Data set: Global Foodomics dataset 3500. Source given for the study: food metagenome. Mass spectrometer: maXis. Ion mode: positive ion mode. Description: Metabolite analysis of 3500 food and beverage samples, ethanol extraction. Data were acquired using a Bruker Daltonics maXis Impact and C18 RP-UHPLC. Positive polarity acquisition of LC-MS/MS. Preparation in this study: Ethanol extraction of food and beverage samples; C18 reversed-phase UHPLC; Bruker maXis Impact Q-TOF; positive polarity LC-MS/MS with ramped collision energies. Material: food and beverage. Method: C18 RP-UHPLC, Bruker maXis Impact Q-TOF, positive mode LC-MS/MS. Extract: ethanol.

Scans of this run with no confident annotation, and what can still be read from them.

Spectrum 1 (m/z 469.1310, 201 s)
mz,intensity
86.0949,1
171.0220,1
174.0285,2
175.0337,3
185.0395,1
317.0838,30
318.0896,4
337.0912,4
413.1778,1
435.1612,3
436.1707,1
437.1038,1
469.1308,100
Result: [M+Na]+ of C19H26O12; probably Gaultherin, COC(=O)c1ccccc1OC1OC(COC2OCC(O)C(O)C2O)C(O)C(O)C1O or a near isomer. Confidence 0.87.
Peak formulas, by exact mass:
  175.0337 C8H8NaO3+
  337.0912 C16H17O8+ loss of C3H9NaO4
  437.1038 C18H22NaO11+ loss of CH4O
  469.1308 precursor
Chance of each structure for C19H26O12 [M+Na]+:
  Gaultherin, COC(=O)c1ccccc1OC1OC(COC2OCC(O)C(O)C2O)C(O)C(O)C1O: 40%
  something else: 60%

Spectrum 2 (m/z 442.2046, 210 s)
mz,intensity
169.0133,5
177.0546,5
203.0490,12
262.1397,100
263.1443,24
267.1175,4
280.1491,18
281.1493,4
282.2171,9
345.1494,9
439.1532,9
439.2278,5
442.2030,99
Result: C19H33NNaO9+; most likely C19H33NO9 as [M+Na]+. No structure assigned. Confidence 0.77.
Peak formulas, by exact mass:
  177.0546 C10H9O3+
  262.1397 C13H21NNaO3+ loss of C6H12O6
  280.1491 C13H23NNaO4+ loss of C6H10O5
  442.2030 precursor

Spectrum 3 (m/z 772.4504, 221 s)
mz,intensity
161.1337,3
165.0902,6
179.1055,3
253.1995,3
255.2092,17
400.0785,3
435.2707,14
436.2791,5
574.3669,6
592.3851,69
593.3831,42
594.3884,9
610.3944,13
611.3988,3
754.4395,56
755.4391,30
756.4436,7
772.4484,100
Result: C39H66NO14+; most likely C39H65NO14 as [M+H]+. No structure assigned. Class: Steroids and steroid derivatives. Confidence 0.84.
Peak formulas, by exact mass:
  165.0902 C10H13O2+
  179.1055 C11H15O2+
  255.2092 C19H27+
  435.2707 C25H39O6+
  592.3851 C33H54NO8+ loss of C6H12O6
  610.3944 C33H56NO9+ loss of C6H10O5
  772.4484 precursor

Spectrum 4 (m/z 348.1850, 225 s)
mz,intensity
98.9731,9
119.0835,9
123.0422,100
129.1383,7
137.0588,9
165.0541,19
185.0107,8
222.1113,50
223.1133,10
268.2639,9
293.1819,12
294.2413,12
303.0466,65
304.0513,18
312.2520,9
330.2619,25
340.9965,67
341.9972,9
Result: Small ions: 129.1383 C7H17N2+. No confident formula. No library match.

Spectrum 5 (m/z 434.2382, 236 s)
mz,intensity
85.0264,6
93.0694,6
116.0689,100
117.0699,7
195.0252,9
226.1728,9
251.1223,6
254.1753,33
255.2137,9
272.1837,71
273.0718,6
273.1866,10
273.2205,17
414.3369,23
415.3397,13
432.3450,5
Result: C20H36NO9+; most likely C20H35NO9 as [M+H]+. No structure assigned. Confidence 0.71.
Peak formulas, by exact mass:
  85.0264 C4H5O2+
  93.0694 C7H9+
  116.0689 C5H10NO2+
  195.0252 C9H7O5+
  254.1753 C14H24NO3+ loss of C6H12O6
  272.1837 C14H26NO4+ loss of C6H10O5
  273.2205 C19H29O+ loss of CH7NO8

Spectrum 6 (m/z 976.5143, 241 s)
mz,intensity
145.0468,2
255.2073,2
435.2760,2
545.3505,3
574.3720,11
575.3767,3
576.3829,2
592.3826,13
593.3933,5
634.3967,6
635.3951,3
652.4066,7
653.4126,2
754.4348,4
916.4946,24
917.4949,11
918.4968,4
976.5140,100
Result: Precursor loses C2H4O2 to 916.4946, C12H20O10 to 652.4066. No confident formula. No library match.

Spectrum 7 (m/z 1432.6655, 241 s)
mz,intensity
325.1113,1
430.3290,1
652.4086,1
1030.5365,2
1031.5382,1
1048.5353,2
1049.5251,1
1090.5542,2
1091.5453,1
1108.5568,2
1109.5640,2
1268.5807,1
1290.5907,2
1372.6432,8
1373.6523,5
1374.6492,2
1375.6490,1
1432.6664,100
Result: Precursor loses C2H4O2 to 1372.6432, C12H20O10 to 1108.5568. No confident formula. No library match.

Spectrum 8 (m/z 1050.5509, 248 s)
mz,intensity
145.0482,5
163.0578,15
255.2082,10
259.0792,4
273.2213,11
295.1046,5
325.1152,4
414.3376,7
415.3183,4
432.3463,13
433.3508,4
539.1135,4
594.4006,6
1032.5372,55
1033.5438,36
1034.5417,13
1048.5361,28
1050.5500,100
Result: Ion formula probably C50H84NO22+. A better scan would help confirm this. Confidence 0.71.
Peak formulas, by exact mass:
  145.0482 C6H9O4+
  163.0578 C6H11O5+
  255.2082 C19H27+
  259.0792 C11H15O7+
  273.2213 C19H29O+
  325.1152 C23H17O2+
  415.3183 C27H43O3+
  432.3463 C27H46NO3+
  594.4006 C33H56NO8+
  1032.5372 C50H82NO21+ loss of H2O
Chance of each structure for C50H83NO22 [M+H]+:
  Lycoperoside H, CC1CNC2C(C)C3C(CC4C5CCC6CC(OC7OC(CO)C(OC8OC(CO)C(O)C(OC9OCC(O)C(O)C9O)C8OC8OC(CO)C(O)C(O)C8O)C(O)C7O)CCC6(C)C5CCC43C)OC2(O)C1: 7%
  CC1CNC2(OC3CC4C5CCC6CC(OC7OC(CO)C(OC8OC(CO)C(O)C(OC9OCC(O)C(O)C9O)C8OC8OC(CO)C(O)C(O)C8O)C(O)C7O)CCC6(C)C5CCC4(C)C3C2C)C(O)C1 (in silico): 4%
  something else: 89%

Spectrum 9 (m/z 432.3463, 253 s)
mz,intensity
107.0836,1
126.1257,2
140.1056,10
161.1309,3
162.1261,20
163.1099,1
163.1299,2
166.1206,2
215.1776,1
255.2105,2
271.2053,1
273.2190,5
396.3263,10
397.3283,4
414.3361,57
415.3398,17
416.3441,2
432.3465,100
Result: Ion formula probably C27H46NO3+. Class: Steroids and steroid derivatives. A better scan would help confirm this. Confidence 0.88.
Peak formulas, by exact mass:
  140.1056 C8H14NO+
  161.1309 C12H17+
  162.1261 C11H16N+
  255.2105 C19H27+ loss of C8H19NO3
  273.2190 C19H29O+ loss of C8H17NO2
  396.3263 C27H42NO+ loss of 2 H2O
  414.3361 C27H44NO2+ loss of H2O
  432.3465 precursor

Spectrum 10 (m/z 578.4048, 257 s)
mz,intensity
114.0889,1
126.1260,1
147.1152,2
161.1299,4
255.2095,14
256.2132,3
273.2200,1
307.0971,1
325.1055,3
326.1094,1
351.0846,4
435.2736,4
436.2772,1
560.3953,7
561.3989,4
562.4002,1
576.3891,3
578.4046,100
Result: [M+H]+ of C33H55NO7; a weak lead is CC1CCC2(NC1)OC1CC3C4CCC5CC(OC6OC(CO)C(O)C(O)C6O)CCC5(C)C4CCC3(C)C1C2C or something close to it. Class: Steroids and steroid derivatives. A better scan would help confirm this. Confidence 0.56.
Peak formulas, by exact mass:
  114.0889 C6H12NO+
  126.1260 C8H16N+
  147.1152 C11H15+
  161.1299 C12H17+
  255.2095 C19H27+
  273.2200 C19H29O+
  435.2736 C25H39O6+ loss of C8H17NO
  560.3953 C33H54NO6+ loss of H2O
  578.4046 precursor
Chance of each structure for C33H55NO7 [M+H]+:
  CC1CCC2(NC1)OC1CC3C4CCC5CC(OC6OC(CO)C(O)C(O)C6O)CCC5(C)C4CCC3(C)C1C2C: 56%
  Capsicastrine, CC1CCC(C(C)C2C(O)CC3C4CC=C5CC(OC6OC(CO)C(O)C(O)C6O)CCC5(C)C4CCC32C)NC1: 6%
  something else: 38%

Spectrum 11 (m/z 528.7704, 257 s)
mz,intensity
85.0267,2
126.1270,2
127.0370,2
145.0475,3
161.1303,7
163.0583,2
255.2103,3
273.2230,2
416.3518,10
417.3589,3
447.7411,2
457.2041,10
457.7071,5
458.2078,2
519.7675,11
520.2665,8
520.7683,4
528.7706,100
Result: Small ions: 126.1270 C8H16N+. No confident formula. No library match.

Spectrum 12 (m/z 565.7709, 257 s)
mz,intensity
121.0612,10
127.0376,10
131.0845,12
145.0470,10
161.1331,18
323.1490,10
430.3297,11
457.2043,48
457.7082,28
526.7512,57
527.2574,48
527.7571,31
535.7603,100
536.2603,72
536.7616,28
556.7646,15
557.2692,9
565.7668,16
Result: Precursor loses CH2O to 535.7603. No confident formula. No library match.

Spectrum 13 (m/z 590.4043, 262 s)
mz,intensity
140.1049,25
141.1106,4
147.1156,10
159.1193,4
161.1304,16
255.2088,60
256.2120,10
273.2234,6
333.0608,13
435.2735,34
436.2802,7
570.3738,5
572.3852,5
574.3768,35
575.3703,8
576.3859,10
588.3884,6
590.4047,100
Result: C34H56NO7+; most likely C34H55NO7 as [M+H]+. No structure assigned. Confidence 0.76.
Peak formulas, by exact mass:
  140.1049 C8H14NO+
  147.1156 C11H15+
  161.1304 C12H17+
  255.2088 C19H27+
  435.2735 C25H39O6+ loss of C9H17NO
  572.3852 C34H54NO6+ loss of H2O
  576.3859 C33H54NO7+ loss of CH2
  590.4047 precursor

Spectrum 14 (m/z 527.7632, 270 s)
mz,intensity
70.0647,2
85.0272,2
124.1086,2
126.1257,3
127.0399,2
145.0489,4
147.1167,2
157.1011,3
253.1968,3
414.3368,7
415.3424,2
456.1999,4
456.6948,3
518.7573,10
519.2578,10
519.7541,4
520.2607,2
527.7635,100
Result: Small ions: 126.1257 C8H16N+, 70.0647 C4H8N+. Possible markers: 70.0647 (proline immonium). No confident formula. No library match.

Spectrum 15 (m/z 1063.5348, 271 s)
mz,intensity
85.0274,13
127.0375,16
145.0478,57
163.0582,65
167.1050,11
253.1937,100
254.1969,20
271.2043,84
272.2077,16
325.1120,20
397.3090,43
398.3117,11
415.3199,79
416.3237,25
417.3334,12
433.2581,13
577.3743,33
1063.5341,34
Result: [M+H-H2O]+ of C51H84O24; a weak lead is CC(CCC1(O)OC2CC3C4CC=C5CC(OC6OC(CO)C(OC7OC(CO)C(O)C(O)C7OC7OC(CO)C(O)C(O)C7O)C(O)C6O)CCC5(C)C4CCC3(C)C2C1C)COC1OC(CO)C(O)C(O)C1O or something close to it. Class: Steroids and steroid derivatives. Confidence 0.51.
Peak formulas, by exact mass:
  85.0274 C4H5O2+
  127.0375 C6H7O3+
  145.0478 C6H9O4+
  163.0582 C6H11O5+
  167.1050 C10H15O2+
  253.1937 C19H25+
  271.2043 C19H27O+
  325.1120 C12H21O10+
  397.3090 C27H41O2+
  415.3199 C27H43O3+
  417.3334 C27H45O3+
  433.2581 C25H37O6+

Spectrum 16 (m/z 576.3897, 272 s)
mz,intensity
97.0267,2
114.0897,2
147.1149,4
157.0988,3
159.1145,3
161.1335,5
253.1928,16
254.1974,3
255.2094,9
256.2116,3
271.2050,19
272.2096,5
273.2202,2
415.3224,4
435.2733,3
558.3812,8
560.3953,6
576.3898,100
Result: Ion formula probably C33H54NO7+. Confidence 0.70.
Peak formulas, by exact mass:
  97.0267 C5H5O2+
  114.0897 C6H12NO+
  147.1149 C11H15+
  157.0988 C12H13+
  159.1145 C12H15+
  253.1928 C19H25+
  255.2094 C19H27+
  271.2050 C19H27O+
  273.2202 C19H29O+
  435.2733 C25H39O6+ loss of C8H15NO
  576.3898 precursor
Chance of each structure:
  3beta-{O-glucopyranosyloxy}-22alphaN-spirosol-5-ene, CC1CCC2(NC1)OC1CC3C4CC=C5CC(OC6OC(CO)C(O)C(O)C6O)CCC5(C)C4CCC3(C)C1C2C as [M+H]+: 19%
  CC1CCC2(OC1)OC1CC3C4CC=C5CC(OC6OC(CO)C(O)C(O)C6N)CCC5(C)C4CCC3(C)C1C2C as [M+H]+: 5%
  CC1CCC2(OC1)OC1CC3C4CC=C5CC(OC6OC7COC(C7O)C6O)CCC5(C)C4CCC3(C)C1C2C as [M+NH4]+: 4%
  something else: 72%

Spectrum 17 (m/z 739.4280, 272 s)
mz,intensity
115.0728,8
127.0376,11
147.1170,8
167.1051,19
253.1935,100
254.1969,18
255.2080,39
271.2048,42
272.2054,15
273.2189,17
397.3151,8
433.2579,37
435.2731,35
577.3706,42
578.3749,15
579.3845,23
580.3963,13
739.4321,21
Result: [M+H-H2O]+ of C39H64O14; a weak lead is CC(CCC1(O)OC2CC3C4CC=C5CC(OC6OC(CO)C(O)C(O)C6O)CCC5(C)C4CCC3(C)C2C1C)COC1OC(CO)C(O)C(O)C1O or something close to it. Confidence 0.51.
Peak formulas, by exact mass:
  115.0728 C6H11O2+
  127.0376 C6H7O3+
  147.1170 C11H15+
  167.1051 C10H15O2+
  253.1935 C19H25+
  255.2080 C19H27+
  271.2048 C19H27O+
  273.2189 C19H29O+
  433.2579 C25H37O6+
  435.2731 C25H39O6+
  577.3706 C33H53O8+ loss of C6H10O5
  579.3845 C33H55O8+ loss of C6H8O5
Chance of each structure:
  CC(CCC1(O)OC2CC3C4CC=C5CC(OC6OC(CO)C(O)C(O)C6O)CCC5(C)C4CCC3(C)C2C1C)COC1OC(CO)C(O)C(O)C1O as [M+H-H2O]+: 12%
  Funkioside C, CC1CCC2(OC1)OC1CC3C4CC=C5CC(OC6OC(CO)C(OC7OC(CO)C(O)C(O)C7O)C(O)C6O)CCC5(C)C4CCC3(C)C1C2C as [M+H]+: 12%
  Melongoside F, CC1CCC2(OC1)OC1CC3C4CC=C5CC(OC6OC(CO)C(O)C(O)C6OC6OC(CO)C(O)C(O)C6O)CCC5(C)C4CCC3(C)C1C2C as [M+H]+: 7%
  CC1CCC2(OC1)OC1CC3C4CC=C5CC(OC6OC(CO)C(O)C(OC7OC(CO)C(O)C(O)C7O)C6O)CCC5(C)C4CCC3(C)C1C2C as [M+H]+: 4%
  something else: 65%

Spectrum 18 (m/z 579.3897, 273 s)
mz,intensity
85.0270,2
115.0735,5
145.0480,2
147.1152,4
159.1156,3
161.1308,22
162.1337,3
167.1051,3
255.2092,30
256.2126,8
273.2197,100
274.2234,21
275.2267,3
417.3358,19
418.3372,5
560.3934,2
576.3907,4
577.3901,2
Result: [M+H]+ of C33H54O8; probably Timosaponin a1, CC1CCC2(OC1)OC1CC3C4CCC5CC(OC6OC(CO)C(O)C(O)C6O)CCC5(C)C4CCC3(C)C1C2C or a near isomer. Confidence 0.72.
Peak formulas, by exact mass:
  115.0735 C6H11O2+
  161.1308 C12H17+
  255.2092 C19H27+
  273.2197 C19H29O+
  417.3358 C27H45O3+ loss of C6H10O5
Chance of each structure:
  Timosaponin a1, CC1CCC2(OC1)OC1CC3C4CCC5CC(OC6OC(CO)C(O)C(O)C6O)CCC5(C)C4CCC3(C)C1C2C as [M+H]+: 20%
  Asparagoside B, CC(CCC1(O)OC2CC3C4CCC5CC(O)CCC5(C)C4CCC3(C)C2C1C)COC1OC(CO)C(O)C(O)C1O as [M+H-H2O]+: 7%
  something else: 73%

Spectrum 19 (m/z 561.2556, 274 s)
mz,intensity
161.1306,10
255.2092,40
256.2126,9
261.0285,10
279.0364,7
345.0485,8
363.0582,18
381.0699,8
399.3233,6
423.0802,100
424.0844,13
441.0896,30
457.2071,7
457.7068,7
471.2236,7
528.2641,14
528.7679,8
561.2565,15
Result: Ion formula probably C32H37N2O7+. This ion alone may not settle the call. Much of the strong signal is not assigned to this ion.

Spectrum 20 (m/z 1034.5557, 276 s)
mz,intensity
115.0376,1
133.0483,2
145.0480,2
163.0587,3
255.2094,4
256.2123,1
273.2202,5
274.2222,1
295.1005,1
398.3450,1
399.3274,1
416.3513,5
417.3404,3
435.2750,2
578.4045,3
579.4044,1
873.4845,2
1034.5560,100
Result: No confident formula. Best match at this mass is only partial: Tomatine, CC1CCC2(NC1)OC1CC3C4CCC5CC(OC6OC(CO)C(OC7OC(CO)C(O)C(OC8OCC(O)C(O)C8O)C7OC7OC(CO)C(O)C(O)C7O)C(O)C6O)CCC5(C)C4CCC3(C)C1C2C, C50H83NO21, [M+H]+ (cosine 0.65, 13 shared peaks).

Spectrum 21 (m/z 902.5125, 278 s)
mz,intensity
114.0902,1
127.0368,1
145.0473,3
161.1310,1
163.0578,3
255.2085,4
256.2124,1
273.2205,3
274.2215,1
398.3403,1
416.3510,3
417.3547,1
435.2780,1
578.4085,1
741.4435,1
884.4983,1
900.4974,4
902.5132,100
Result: Precursor loses H2O to 884.4983, C12H20O10 to 578.4085. No confident formula. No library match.

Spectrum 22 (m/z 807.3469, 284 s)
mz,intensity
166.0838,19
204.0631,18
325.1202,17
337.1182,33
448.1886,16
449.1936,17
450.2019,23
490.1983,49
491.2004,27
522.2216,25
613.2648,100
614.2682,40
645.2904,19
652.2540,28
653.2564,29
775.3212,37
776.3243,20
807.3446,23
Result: [M+H]+ of C41H50N4O13; a weak lead is C=CC1=C(C)C(Cc2[nH]c(C3c4[nH]c(Cc5[nH]c(C=O)c(C)c5CCOC5OC(CO)C(O)C(O)C5O)c(C)c4C(=O)C3C(=O)OC)c(CCC(=O)O)c2C)NC1=O or something close to it. Class: Tetrapyrroles and derivatives. Confidence 0.59.
Peak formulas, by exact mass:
  166.0838 C9H12NO2+
  204.0631 C11H10NO3+
  807.3446 precursor
Chance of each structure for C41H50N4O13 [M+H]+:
  C=CC1=C(C)C(Cc2[nH]c(C3c4[nH]c(Cc5[nH]c(C=O)c(C)c5CCOC5OC(CO)C(O)C(O)C5O)c(C)c4C(=O)C3C(=O)OC)c(CCC(=O)O)c2C)NC1=O: 59%
  something else: 41%

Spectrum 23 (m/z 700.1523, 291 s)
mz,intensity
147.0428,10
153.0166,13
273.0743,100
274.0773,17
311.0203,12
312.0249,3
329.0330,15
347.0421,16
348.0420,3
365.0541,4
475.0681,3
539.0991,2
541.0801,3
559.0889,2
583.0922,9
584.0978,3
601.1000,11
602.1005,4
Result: Candidate ion formulas, none certain: C32H30NO17+ (score 0.20, explains 100%). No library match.

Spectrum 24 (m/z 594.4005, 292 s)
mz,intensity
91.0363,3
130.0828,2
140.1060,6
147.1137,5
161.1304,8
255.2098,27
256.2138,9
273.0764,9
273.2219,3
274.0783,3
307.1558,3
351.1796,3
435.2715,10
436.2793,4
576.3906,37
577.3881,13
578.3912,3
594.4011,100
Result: C33H56NO8+; most likely C33H55NO8 as [M+H]+. No structure assigned. Class: Steroids and steroid derivatives. Confidence 0.88.
Peak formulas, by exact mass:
  91.0363 C3H7O3+
  140.1060 C8H14NO+
  147.1137 C11H15+
  161.1304 C12H17+
  255.2098 C19H27+
  351.1796 C19H27O6+
  435.2715 C25H39O6+ loss of C8H17NO2
Chance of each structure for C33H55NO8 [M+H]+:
  CC1CNC2(OC3CC4C5CCC6CC(OC7OC(CO)C(O)C(O)C7O)CCC6(C)C5CCC4(C)C3C2C)C(O)C1 (in silico): 18%
  something else: 82%

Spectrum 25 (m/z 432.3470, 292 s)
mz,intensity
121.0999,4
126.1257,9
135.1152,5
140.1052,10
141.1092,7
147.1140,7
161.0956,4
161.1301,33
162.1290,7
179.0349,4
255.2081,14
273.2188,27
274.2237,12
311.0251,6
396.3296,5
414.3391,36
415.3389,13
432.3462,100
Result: C27H46NO3+; most likely C27H45NO3 as [M+H]+. No structure assigned. Confidence 0.95.
Peak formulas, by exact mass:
  121.0999 C9H13+
  126.1257 C8H16N+
  135.1152 C10H15+
  140.1052 C8H14NO+
  147.1140 C11H15+
  161.0956 C11H13O+
  161.1301 C12H17+
  255.2081 C19H27+ loss of C8H19NO3
  273.2188 C19H29O+ loss of C8H17NO2
  432.3462 precursor
Chance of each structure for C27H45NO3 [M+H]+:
  CC1CNC2(OC3CC4C5CCC6CC(O)CCC6(C)C5CCC4(C)C3C2C)C(O)C1: 9%
  CC1CNC2C(C)C3C(CC4C5CCC6CC(O)CCC6(C)C5CCC43C)OC2(O)C1: 4%
  CC1CNC2(CC1O)OC1CC3C4CCC5CC(O)CCC5(C)C4CCC3(C)C1C2C: 4%
  something else: 83%
